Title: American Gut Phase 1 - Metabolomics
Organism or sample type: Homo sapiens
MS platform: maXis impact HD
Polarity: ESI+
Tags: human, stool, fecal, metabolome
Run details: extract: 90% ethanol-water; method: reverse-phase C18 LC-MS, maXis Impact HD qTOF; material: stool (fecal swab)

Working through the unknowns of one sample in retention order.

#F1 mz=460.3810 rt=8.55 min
big peaks (over 33%): 166.086 [C9H12NO2+]
mid-size peaks (8 to 33%): 120.080 [C8H10N+] / 139.076 / 149.066 / 151.148 [C11H19+] / 167.090 / 336.326 [C22H42NO+ (loss of C7H8O2)] / 439.443 / 445.369 / 457.341 / 457.455
small peaks (up to 8%): 98.981 / 118.089 / 135.116
-> [M+H]+ of C29H49NO3; a weak lead is Phe-C20:0, CCCCCCCCCCCCCCCCCCCC(=O)NC(Cc1ccccc1)C(=O)O or something close to it. This scan alone may not settle the call.
Ranked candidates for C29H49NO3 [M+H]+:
- Phe-C20:0, CCCCCCCCCCCCCCCCCCCC(=O)NC(Cc1ccccc1)C(=O)O (0.38)
- none of these (0.62)

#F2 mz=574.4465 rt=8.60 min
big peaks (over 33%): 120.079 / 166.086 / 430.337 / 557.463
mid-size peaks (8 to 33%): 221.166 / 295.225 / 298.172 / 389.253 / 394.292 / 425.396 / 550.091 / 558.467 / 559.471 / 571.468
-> No formula scored well. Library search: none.

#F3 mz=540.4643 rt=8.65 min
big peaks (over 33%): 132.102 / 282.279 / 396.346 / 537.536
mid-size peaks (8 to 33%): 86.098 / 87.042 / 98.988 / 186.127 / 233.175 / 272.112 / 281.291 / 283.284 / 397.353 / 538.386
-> Fragments with one fitting formula: 132.102 C6H14NO2+. Formula candidates: C32H62NO5+ (32% of fragment height). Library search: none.

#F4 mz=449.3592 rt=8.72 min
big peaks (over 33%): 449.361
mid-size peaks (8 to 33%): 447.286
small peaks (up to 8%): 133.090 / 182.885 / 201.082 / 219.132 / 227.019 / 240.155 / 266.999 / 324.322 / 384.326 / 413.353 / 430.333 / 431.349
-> Best ion formula, uncertain: C26H50NaO4+. Another ion of the same compound would help confirm this.
